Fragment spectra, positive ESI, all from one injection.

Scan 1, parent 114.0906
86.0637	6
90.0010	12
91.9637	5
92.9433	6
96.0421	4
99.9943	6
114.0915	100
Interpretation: Best ion formula, uncertain: C6H12NO+. This scan alone may not settle the call. RT 8.9 min.

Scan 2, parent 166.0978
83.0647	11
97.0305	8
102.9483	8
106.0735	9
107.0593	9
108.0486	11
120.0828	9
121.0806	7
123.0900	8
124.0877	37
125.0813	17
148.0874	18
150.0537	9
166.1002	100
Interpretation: Neutral losses: H2O to 148.0874, C2H2O to 124.0877. Formula: undetermined. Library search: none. RT 9.0 min.

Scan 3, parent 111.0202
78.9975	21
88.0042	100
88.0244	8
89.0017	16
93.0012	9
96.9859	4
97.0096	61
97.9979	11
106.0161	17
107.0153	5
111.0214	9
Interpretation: Best ion formula, uncertain: C2H8O3P+. This scan alone may not settle the call. Much of the strong signal is not assigned to this ion. RT 9.0 min.

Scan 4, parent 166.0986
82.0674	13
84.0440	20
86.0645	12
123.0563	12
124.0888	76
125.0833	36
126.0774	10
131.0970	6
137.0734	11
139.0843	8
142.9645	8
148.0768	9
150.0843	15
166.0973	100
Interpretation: Best ion formula, uncertain: C8H12N3O+. This scan alone may not settle the call. RT 9.0 min.

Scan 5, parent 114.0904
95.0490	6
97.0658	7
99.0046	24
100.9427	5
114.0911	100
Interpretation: Ion formula C6H12NO+; adduct and structure open. This scan alone may not settle the call. RT 8.9 min.

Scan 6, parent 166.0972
97.0756	8	C5H9N2+ (C3H3NO lost)
108.0411	10
109.0476	10
109.0952	13
120.0813	9
122.0179	12
124.0872	100	C6H10N3+ (C2H2O lost)
125.0811	23
127.0623	8
139.0800	9
139.1247	17
142.9618	16
150.0773	10	C8H10N2O+•
166.0979	90	precursor
Interpretation: Ion formula C8H12N3O+; adduct and structure open. This scan alone may not settle the call. RT 9.0 min.

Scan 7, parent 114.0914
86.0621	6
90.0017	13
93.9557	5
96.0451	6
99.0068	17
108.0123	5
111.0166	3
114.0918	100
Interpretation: Best ion formula, uncertain: C6H12NO+. RT 8.9 min.

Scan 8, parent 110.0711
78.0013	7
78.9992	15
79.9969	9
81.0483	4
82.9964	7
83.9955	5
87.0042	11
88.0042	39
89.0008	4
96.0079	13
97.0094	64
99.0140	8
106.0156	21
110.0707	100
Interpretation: Ion formula C5H8N3+; adduct and structure open. This scan alone may not settle the call. RT 9.1 min.

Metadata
MS platform: maXis
This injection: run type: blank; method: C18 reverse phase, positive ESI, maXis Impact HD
Title: HMP cultures full set
Tags: bacteria, cultures, gut
